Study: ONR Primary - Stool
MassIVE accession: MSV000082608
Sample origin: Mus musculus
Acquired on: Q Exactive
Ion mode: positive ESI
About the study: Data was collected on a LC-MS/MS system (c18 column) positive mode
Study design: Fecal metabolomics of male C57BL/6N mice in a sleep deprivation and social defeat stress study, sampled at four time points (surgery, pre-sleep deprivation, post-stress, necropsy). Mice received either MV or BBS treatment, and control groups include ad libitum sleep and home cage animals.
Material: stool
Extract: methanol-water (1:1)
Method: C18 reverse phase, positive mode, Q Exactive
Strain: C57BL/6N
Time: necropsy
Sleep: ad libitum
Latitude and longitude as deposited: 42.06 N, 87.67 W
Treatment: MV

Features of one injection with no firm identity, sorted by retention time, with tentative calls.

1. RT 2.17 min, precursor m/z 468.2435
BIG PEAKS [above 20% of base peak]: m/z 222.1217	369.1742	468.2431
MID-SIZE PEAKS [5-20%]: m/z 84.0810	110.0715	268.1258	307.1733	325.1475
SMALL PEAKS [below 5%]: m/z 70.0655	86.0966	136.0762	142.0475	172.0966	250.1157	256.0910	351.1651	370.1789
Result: Ion formula probably C19H35N5NaO7+. This ion alone may not settle the call.
Annotated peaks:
  70.0655 C4H8N+
  84.0810 C5H10N+
  86.0966 C5H12N+
  110.0715 C5H8N3+
  136.0762 C8H10NO+
  142.0475 C4H9NNaO3+
  172.0966 C8H14NO3+
  222.1217 C9H17N3NaO2+
  250.1157 C10H17N3NaO3+
  256.0910 C8H15N3NaO5+
  307.1733 C13H24N4NaO3+ loss of C6H11NO4
  325.1475 C12H22N4NaO5+ loss of C7H13NO2
  369.1742 C14H26N4NaO6+ loss of C5H9NO
  468.2431 C19H35N5NaO7+ precursor

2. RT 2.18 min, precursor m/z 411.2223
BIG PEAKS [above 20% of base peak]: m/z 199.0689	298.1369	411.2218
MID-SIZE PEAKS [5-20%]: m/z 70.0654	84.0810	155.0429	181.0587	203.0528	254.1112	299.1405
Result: Fragments with one fitting formula: 84.0810 C5H10N+, 70.0654 C4H8N+. No formula scored well. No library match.

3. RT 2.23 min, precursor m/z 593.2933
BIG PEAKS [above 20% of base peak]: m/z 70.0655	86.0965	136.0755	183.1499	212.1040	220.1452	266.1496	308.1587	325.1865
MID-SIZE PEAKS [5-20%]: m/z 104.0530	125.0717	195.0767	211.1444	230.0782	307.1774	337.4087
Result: Fragments with one fitting formula: 136.0755 C8H10NO+, 86.0965 C5H12N+, 70.0655 C4H8N+. No formula scored well. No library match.

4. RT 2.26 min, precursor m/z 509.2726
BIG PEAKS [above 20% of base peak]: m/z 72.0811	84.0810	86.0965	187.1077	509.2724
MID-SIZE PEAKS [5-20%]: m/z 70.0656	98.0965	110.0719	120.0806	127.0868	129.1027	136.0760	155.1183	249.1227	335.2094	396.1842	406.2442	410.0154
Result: Fragments with one fitting formula: 155.1183 C8H15N2O+, 136.0760 C8H10NO+, 129.1027 C6H13N2O+, 127.0868 C6H11N2O+, 120.0806 C8H10N+, 98.0965 C6H12N+, 86.0965 C5H12N+, 84.0810 C5H10N+, 72.0811 C4H10N+, 70.0656 C4H8N+. No formula scored well. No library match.

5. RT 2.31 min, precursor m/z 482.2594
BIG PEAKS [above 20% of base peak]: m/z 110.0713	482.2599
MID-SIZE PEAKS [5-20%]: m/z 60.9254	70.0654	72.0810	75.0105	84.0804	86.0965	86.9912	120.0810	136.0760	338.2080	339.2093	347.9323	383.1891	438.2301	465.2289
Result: C20H37N5NaO7+; most likely C20H37N5O7 as [M+Na]+. No structure assigned. This ion alone may not settle the call.
Annotated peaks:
  70.0654 C4H8N+
  72.0810 C4H10N+
  84.0804 C5H10N+
  86.0965 C5H12N+
  110.0713 C5H8N3+
  120.0810 C8H10N+
  136.0760 C8H10NO+
  338.2080 C17H28N3O4+ loss of C3H9N2NaO3
  383.1891 C15H28N4NaO6+ loss of C5H9NO
  482.2599 C20H37N5NaO7+ precursor

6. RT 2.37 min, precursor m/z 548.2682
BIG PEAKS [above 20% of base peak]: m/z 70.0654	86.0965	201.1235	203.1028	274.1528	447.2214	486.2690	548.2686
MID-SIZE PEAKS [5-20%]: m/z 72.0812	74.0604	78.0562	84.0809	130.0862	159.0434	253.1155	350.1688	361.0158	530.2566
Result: Losses from the precursor: H2O to 530.2566. Fragments with one fitting formula: 130.0862 C6H12NO2+, 86.0965 C5H12N+, 84.0809 C5H10N+, 74.0604 C3H8NO+, 72.0812 C4H10N+, 70.0654 C4H8N+. No formula scored well. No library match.

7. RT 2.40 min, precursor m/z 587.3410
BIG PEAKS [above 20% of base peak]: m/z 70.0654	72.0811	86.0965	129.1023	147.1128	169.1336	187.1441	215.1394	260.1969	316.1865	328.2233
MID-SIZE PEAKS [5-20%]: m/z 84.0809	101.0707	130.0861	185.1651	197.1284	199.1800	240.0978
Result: Fragments with one fitting formula: 169.1336 C9H17N2O+, 147.1128 C6H15N2O2+, 130.0861 C6H12NO2+, 129.1023 C6H13N2O+, 101.0707 C4H9N2O+, 86.0965 C5H12N+, 84.0809 C5H10N+, 72.0811 C4H10N+, 70.0654 C4H8N+. Tentative formulas, best first: C26H47N6O9+ 0.15. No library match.

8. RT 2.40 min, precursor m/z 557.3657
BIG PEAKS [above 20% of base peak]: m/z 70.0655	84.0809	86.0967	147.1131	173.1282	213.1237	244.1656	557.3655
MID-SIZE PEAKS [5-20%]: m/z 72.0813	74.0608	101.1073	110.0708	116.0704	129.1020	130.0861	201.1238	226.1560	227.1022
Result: Fragments with one fitting formula: 173.1282 C8H17N2O2+, 147.1131 C6H15N2O2+, 130.0861 C6H12NO2+, 129.1020 C6H13N2O+, 116.0704 C5H10NO2+, 110.0708 C5H8N3+, 101.1073 C5H13N2+, 86.0967 C5H12N+, 84.0809 C5H10N+, 72.0813 C4H10N+, 70.0655 C4H8N+. Tentative formulas, best first: C26H49N6O7+ 0.16. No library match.

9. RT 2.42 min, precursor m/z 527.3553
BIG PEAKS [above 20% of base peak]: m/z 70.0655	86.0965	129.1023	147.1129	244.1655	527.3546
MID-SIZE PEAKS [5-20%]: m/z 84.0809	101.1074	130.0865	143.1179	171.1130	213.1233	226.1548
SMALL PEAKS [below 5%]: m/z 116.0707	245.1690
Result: C25H47N6O6+; most likely C25H46N6O6 as [M+H]+. No structure assigned.
Structure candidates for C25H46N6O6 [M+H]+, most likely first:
  CC(=O)NCCCCC(NC(=O)C(N)CC(C)C)C(=O)N1CCCC1C(=O)NC(CCCCN)C(=O)O (in silico), p=0.11
  other, p=0.89
Annotated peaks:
  70.0655 C4H8N+
  84.0809 C5H10N+
  86.0965 C5H12N+
  101.1074 C5H13N2+
  116.0707 C5H10NO2+
  129.1023 C6H13N2O+
  130.0865 C6H12NO2+
  143.1179 C7H15N2O+
  147.1129 C6H15N2O2+
  171.1130 C8H15N2O2+
  213.1233 C10H17N2O3+
  226.1548 C11H20N3O2+
  244.1655 C11H22N3O3+
  527.3546 C25H47N6O6+ precursor

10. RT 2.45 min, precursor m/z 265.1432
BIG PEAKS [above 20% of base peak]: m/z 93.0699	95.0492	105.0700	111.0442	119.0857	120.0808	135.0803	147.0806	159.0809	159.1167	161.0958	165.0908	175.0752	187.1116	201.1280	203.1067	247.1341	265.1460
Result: Losses from the precursor: CH2O2 + H2O to 201.1280, C6H10O4 to 119.0857. Fragments with one fitting formula: 159.1167 C12H15+, 135.0803 C9H11O+, 120.0808 C8H10N+, 119.0857 C9H11+, 111.0442 C6H7O2+, 105.0700 C8H9+, 95.0492 C6H7O+, 93.0699 C7H9+. No formula scored well. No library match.

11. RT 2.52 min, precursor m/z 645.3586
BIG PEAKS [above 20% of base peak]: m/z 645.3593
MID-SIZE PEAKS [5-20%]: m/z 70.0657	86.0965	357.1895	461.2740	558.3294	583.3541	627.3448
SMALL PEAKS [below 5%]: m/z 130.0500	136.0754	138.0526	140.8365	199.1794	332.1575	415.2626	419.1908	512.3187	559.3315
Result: C30H50N6NaO8+; most likely C30H50N6O8 as [M+Na]+. No structure assigned. Class: Polypeptides. This ion alone may not settle the call.
Annotated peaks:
  70.0657 C4H8N+
  86.0965 C5H12N+
  130.0500 C5H8NO3+
  136.0754 C8H10NO+
  138.0526 C5H9NNaO2+
  558.3294 C29H44N5O6+ loss of CH6NNaO2
  645.3593 C30H50N6NaO8+ precursor

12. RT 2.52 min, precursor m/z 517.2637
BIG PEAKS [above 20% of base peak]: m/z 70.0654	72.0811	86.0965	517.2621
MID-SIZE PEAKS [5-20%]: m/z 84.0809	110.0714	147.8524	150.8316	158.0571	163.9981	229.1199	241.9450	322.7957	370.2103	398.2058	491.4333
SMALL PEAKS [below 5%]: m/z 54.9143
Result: Fragments with one fitting formula: 110.0714 C5H8N3+, 86.0965 C5H12N+, 84.0809 C5H10N+, 72.0811 C4H10N+, 70.0654 C4H8N+. No formula scored well. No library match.

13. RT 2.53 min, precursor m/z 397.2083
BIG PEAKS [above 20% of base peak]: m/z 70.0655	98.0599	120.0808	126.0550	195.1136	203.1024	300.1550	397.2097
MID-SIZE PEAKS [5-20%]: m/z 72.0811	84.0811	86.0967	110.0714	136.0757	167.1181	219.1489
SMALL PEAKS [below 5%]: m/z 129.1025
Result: Likely O=C(O)C(CO)NC(=O)C1CCCN1C(=O)C1CCCN1C(=O)C1CCCN1 or a close isomer (C18H28N4O6, [M+H]+).
Structure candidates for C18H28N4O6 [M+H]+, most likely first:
  O=C(O)C(CO)NC(=O)C1CCCN1C(=O)C1CCCN1C(=O)C1CCCN1, p=0.73
  other, p=0.27
Annotated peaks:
  70.0655 C4H8N+
  72.0811 C4H10N+
  84.0811 C5H10N+
  86.0967 C5H12N+
  98.0599 C5H8NO+
  110.0714 C5H8N3+
  120.0808 C8H10N+
  126.0550 C6H8NO2+
  129.1025 C6H13N2O+
  136.0757 C8H10NO+
  167.1181 C9H15N2O+
  195.1136 C10H15N2O2+
  203.1024 C8H15N2O4+ loss of C10H14N2O2
  219.1489 C13H19N2O+ loss of C5H10N2O5
  300.1550 C13H22N3O5+ loss of C5H7NO
  397.2097 C18H29N4O6+ precursor

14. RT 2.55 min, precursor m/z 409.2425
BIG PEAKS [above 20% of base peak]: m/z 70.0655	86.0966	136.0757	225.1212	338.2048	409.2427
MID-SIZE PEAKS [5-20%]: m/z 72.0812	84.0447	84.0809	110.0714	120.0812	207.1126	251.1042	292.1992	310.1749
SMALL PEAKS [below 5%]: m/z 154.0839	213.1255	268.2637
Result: Fragments with one fitting formula: 136.0757 C8H10NO+, 120.0812 C8H10N+, 110.0714 C5H8N3+, 86.0966 C5H12N+, 84.0809 C5H10N+, 84.0447 C4H6NO+, 72.0812 C4H10N+, 70.0655 C4H8N+. No formula scored well. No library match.

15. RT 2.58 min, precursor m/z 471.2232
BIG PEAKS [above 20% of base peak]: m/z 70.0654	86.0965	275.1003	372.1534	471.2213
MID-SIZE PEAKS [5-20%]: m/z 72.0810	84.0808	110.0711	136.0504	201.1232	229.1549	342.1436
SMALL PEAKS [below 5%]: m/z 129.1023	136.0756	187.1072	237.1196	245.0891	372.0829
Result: Fragments with one fitting formula: 136.0756 C8H10NO+, 129.1023 C6H13N2O+, 110.0711 C5H8N3+, 86.0965 C5H12N+, 84.0808 C5H10N+, 72.0810 C4H10N+, 70.0654 C4H8N+. No formula scored well. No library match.

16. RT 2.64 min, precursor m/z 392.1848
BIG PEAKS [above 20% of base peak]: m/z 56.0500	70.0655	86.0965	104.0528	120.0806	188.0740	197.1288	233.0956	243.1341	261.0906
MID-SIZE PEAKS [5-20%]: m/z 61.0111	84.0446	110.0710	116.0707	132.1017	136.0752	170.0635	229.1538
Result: [M+H]+ of C16H29N3O6S; a weak lead is Met-Glu-Leu, CSCCC(N)C(=O)NC(CCC(=O)O)C(=O)NC(CC(C)C)C(=O)O or something close to it.
Structure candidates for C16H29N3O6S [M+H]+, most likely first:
  Met-Glu-Leu, CSCCC(N)C(=O)NC(CCC(=O)O)C(=O)NC(CC(C)C)C(=O)O, p=0.08
  Met-Glu-Ile, CCC(C)C(NC(=O)C(CCC(=O)O)NC(=O)C(N)CCSC)C(=O)O, p=0.06
  other, p=0.86
Annotated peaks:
  56.0500 C3H6N+
  61.0111 C2H5S+
  70.0655 C4H8N+
  84.0446 C4H6NO+
  86.0965 C5H12N+
  104.0528 C4H10NS+
  110.0710 C5H8N3+
  116.0707 C5H10NO2+
  120.0806 C8H10N+
  132.1017 C6H14NO2+
  136.0752 C8H10NO+
  170.0635 C8H12NOS+
  188.0740 C8H14NO2S+
  197.1288 C10H17N2O2+ loss of C6H13NO4S
  229.1538 C11H21N2O3+ loss of C5H9NO3S
  233.0956 C9H17N2O3S+ loss of C7H13NO3
  243.1341 C11H19N2O4+ loss of C5H11NO2S
  261.0906 C10H17N2O4S+ loss of C6H13NO2

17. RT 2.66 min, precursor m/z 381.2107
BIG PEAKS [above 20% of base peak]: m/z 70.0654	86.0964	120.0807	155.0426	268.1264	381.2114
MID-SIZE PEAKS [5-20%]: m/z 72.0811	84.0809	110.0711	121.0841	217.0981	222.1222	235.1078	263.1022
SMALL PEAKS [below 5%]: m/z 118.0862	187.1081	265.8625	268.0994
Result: Ion formula probably C16H30N4NaO5+.
Annotated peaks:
  70.0654 C4H8N+
  72.0811 C4H10N+
  84.0809 C5H10N+
  86.0964 C5H12N+
  110.0711 C5H8N3+
  118.0862 C5H12NO2+
  120.0807 C8H10N+
  155.0426 C4H8N2NaO3+
  187.1081 C8H15N2O3+ loss of C8H15N2NaO2
  268.1264 C10H19N3NaO4+ loss of C6H11NO
  381.2114 C16H30N4NaO5+ precursor

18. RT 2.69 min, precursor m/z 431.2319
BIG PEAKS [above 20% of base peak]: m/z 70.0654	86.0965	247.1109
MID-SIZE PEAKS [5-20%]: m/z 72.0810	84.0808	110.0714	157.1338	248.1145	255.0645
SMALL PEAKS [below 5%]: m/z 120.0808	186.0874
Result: [M+H]+ of C19H34N4O5S; a weak lead is CSCCC(NC(=O)C1CCCN1C(=O)C(CC(C)C)NC(=O)C(C)N)C(=O)O or something close to it. Class: Polypeptides.
Structure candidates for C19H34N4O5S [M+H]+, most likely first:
  CCC(C)C(NC(=O)C(C)N)C(=O)N1CCCC1C(=O)NC(CCSC)C(=O)O, p=0.26
  CSCCC(NC(=O)C1CCCN1C(=O)C(CC(C)C)NC(=O)C(C)N)C(=O)O, p=0.16
  other, p=0.58
Annotated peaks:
  70.0654 C4H8N+
  72.0810 C4H10N+
  84.0808 C5H10N+
  86.0965 C5H12N+
  110.0714 C5H8N3+
  120.0808 C8H10N+
  157.1338 C8H17N2O+
  186.0874 C7H12N3O3+
  247.1109 C10H19N2O3S+ loss of C9H16N2O2

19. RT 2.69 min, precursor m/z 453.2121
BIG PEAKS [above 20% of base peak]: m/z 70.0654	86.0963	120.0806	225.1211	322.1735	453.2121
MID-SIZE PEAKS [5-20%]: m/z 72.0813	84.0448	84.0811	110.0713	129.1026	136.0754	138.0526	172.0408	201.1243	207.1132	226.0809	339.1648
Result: C19H34N4NaO5S+; most likely C19H34N4O5S as [M+Na]+. No structure assigned. Class: Polypeptides. This ion alone may not settle the call.
Annotated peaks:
  70.0654 C4H8N+
  72.0813 C4H10N+
  84.0448 C4H6NO+
  84.0811 C5H10N+
  86.0963 C5H12N+
  110.0713 C5H8N3+
  120.0806 C8H10N+
  129.1026 C6H13N2O+
  136.0754 C8H10NO+
  138.0526 C5H9NNaO2+
  172.0408 C5H11NNaO2S+
  201.1243 C12H18NaO+
  207.1132 C11H15N2O2+
  225.1211 C9H18N2NaO3+
  322.1735 C14H25N3NaO4+ loss of C5H9NOS
  453.2121 C19H34N4NaO5S+ precursor

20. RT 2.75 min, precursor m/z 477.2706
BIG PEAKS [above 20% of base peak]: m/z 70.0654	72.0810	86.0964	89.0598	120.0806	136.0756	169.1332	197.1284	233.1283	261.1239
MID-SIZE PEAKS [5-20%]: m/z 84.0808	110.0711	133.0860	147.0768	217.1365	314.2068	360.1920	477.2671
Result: Ion formula probably C24H37N4O6+. This spectrum alone may not be enough to confirm it.
Structure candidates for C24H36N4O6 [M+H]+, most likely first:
  CCC(C)C(NC(=O)C(N)C(C)O)C(=O)N1CCCC1C(=O)NC(Cc1ccccc1)C(=O)O (in silico), p=0.08
  CC(C)CC(NC(=O)C(N)C(C)O)C(=O)N1CCCC1C(=O)NC(Cc1ccccc1)C(=O)O (in silico), p=0.04
  other, p=0.88
Annotated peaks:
  70.0654 C4H8N+
  72.0810 C4H10N+
  84.0808 C5H10N+
  86.0964 C5H12N+
  110.0711 C5H8N3+
  120.0806 C8H10N+
  136.0756 C8H10NO+
  147.0768 C5H11N2O3+
  169.1332 C9H17N2O+
  197.1284 C10H17N2O2+
  233.1283 C13H17N2O2+
  261.1239 C14H17N2O3+
  314.2068 C15H28N3O4+ loss of C9H9NO2
  360.1920 C19H26N3O4+ loss of C5H11NO2
  477.2671 C24H37N4O6+ precursor

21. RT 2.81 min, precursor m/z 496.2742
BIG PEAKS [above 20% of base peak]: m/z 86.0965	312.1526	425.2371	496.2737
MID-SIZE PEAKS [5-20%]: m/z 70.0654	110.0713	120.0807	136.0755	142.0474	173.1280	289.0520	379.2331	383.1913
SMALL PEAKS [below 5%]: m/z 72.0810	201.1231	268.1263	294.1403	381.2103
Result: Ion formula probably C21H39N5NaO7+.
Annotated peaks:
  70.0654 C4H8N+
  72.0810 C4H10N+
  86.0965 C5H12N+
  110.0713 C5H8N3+
  120.0807 C8H10N+
  136.0755 C8H10NO+
  142.0474 C4H9NNaO3+
  173.1280 C8H17N2O2+
  201.1231 C9H17N2O3+
  268.1263 C10H19N3NaO4+
  294.1403 C9H20N5O6+
  312.1526 C12H23N3NaO5+ loss of C9H16N2O2
  379.2331 C19H31N4O4+ loss of C2H8NNaO3
  381.2103 C16H30N4NaO5+ loss of C5H9NO2
  425.2371 C18H34N4NaO6+ loss of C3H5NO
  496.2737 C21H39N5NaO7+ precursor

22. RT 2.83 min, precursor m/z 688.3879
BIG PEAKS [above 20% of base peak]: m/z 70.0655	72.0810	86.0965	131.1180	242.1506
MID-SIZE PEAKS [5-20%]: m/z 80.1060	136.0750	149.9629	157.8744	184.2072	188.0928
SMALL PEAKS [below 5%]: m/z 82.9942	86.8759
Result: Ion formula probably C30H54N7O11+. This scan alone may not settle the call.
Annotated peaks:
  70.0655 C4H8N+
  72.0810 C4H10N+
  86.0965 C5H12N+
  131.1180 C6H15N2O+
  136.0750 C8H10NO+
  188.0928 C9H10N5+
  242.1506 C11H20N3O3+

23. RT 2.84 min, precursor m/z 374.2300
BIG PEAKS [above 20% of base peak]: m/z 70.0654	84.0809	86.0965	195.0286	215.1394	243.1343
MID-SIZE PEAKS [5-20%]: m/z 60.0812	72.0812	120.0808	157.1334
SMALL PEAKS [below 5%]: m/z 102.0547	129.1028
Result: C17H32N3O6+; most likely C17H31N3O6 as [M+H]+. No structure assigned.
Annotated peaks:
  60.0812 C3H10N+
  70.0654 C4H8N+
  72.0812 C4H10N+
  84.0809 C5H10N+
  86.0965 C5H12N+
  102.0547 C4H8NO2+
  120.0808 C8H10N+
  129.1028 C6H13N2O+
  157.1334 C8H17N2O+
  195.0286 C9H7O5+ loss of C8H25N3O
  215.1394 C10H19N2O3+ loss of C7H13NO3
  243.1343 C11H19N2O4+ loss of C6H13NO2

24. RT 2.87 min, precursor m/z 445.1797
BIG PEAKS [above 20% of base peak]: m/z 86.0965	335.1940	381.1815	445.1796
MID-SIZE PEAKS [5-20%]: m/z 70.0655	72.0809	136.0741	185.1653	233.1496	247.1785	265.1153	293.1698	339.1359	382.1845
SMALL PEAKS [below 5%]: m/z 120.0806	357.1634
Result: Fragments with one fitting formula: 86.0965 C5H12N+, 72.0809 C4H10N+, 70.0655 C4H8N+. No formula scored well. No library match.

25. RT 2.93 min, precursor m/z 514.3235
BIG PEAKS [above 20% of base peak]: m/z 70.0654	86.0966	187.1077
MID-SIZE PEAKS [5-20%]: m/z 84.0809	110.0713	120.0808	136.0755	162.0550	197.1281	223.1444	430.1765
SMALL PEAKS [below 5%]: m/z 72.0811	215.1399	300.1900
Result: Ion formula probably C24H44N5O7+.
Annotated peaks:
  70.0654 C4H8N+
  72.0811 C4H10N+
  84.0809 C5H10N+
  86.0966 C5H12N+
  110.0713 C5H8N3+
  120.0808 C8H10N+
  136.0755 C8H10NO+
  162.0550 C9H8NO2+
  187.1077 C8H15N2O3+
  197.1281 C10H17N2O2+
  215.1399 C10H19N2O3+
  223.1444 C12H19N2O2+
